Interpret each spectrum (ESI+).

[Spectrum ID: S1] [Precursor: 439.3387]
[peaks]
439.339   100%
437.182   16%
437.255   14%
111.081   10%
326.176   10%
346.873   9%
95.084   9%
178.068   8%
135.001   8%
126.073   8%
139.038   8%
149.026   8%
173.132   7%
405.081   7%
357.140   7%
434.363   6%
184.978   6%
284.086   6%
Ion formula probably C24H48NaO5+. Another ion of the same compound would help confirm this. Eluted at 9.7 min.

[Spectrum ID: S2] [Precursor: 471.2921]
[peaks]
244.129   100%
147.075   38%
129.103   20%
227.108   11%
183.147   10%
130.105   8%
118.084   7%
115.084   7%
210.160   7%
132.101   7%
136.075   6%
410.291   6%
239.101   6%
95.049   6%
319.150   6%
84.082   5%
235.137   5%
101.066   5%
C21H39N6O6+; most likely C21H38N6O6 as [M+H]+. No structure assigned. A better scan would help confirm this. Eluted at 0.5 min.
Possible structures for C21H38N6O6 [M+H]+ (probability): CC(C)C(NC(=O)C(N)CCCCN)C(=O)N1CCCC1C(=O)NC(CCC(N)=O)C(=O)O (in silico), p=0.14; other, p=0.86
Peak assignments: 95.049 C6H7O+; 129.103 C6H13N2O+; 132.101 C6H14NO2+; 136.075 C8H10NO+; 147.075 C5H11N2O3+; 210.160 C11H20N3O+; 239.101 C11H15N2O4+; 244.129 C10H18N3O4+

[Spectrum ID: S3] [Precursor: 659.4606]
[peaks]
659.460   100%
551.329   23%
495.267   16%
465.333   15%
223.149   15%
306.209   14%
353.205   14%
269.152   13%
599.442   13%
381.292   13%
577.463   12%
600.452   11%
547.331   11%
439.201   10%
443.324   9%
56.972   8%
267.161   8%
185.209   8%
C36H64N2NaO7+; most likely C36H64N2O7 as [M+Na]+. No structure assigned. A better scan would help confirm this. Eluted at 9.8 min.
Peak assignments: 223.149 C17H19+; 381.292 C18H41N2O6+; 547.331 C28H48N2NaO7+ (C8H16 lost); 659.460 precursor

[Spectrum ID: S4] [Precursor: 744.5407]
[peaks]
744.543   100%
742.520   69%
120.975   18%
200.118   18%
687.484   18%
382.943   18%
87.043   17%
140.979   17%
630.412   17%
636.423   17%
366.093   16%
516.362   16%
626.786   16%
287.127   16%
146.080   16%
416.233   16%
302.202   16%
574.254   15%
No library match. Formula: undetermined. By mass alone: 146.080 C6H12NO3+, 87.043 C4H7O2+. Eluted at 11.2 min.

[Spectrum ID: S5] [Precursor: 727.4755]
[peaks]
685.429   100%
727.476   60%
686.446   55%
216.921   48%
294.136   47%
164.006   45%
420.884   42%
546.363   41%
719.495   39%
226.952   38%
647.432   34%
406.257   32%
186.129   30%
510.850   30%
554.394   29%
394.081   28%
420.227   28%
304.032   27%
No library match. Formula: undetermined. Losses from the precursor: C3H6 to 685.429. Eluted at 11.3 min.

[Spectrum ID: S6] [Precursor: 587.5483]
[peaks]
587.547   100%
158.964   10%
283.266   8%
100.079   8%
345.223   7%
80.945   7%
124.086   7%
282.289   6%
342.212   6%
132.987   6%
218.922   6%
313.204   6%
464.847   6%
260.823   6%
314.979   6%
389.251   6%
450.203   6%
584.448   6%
Ion formula probably C36H72N2NaO2+. Another ion of the same compound would help confirm this. Eluted at 10.9 min.

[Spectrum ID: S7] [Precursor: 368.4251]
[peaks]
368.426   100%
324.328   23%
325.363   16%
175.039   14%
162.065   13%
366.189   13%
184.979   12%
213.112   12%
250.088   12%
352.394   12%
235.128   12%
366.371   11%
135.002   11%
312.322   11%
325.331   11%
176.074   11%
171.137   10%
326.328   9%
Ion formula probably C25H54N+. Much of the strong signal is not assigned to this ion. Eluted at 11.2 min.

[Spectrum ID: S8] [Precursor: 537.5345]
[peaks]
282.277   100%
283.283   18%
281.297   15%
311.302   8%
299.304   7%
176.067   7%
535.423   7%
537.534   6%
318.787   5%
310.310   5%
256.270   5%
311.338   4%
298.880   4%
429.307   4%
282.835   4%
C34H69N2O2+; most likely C34H68N2O2 as [M+H]+. No structure assigned. Eluted at 10.7 min.
Possible structures for C34H68N2O2 [M+H]+ (probability): N-[2-(hexadecanoylamino)ethyl]hexadecanamide, CCCCCCCCCCCCCCCC(=O)NCCNC(=O)CCCCCCCCCCCCCCC, p=0.37; 2-hexyl-N-[2-(2-hexyldecanoylamino)ethyl]decanamide, CCCCCCCCC(CCCCCC)C(=O)NCCNC(=O)C(CCCCCC)CCCCCCCC, p=0.05; other, p=0.58
Peak assignments: 281.297 C18H37N2+; 282.277 C18H36NO+; 299.304 C18H39N2O+; 310.310 C20H40NO+; 537.534 precursor

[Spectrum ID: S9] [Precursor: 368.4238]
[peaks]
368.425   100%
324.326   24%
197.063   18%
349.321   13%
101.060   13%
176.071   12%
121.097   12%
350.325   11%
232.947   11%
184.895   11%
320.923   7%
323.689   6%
Ion formula probably C25H54N+. A better scan would help confirm this. Much of the strong signal is not assigned to this ion. Eluted at 10.6 min.

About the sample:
Study organism: Homo sapiens
Mass spectrometer: maXis
Preparation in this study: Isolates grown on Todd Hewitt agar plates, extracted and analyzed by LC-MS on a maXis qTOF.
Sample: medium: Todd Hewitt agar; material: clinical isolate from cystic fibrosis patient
Study: CF Strains Todd Hewitt Agar
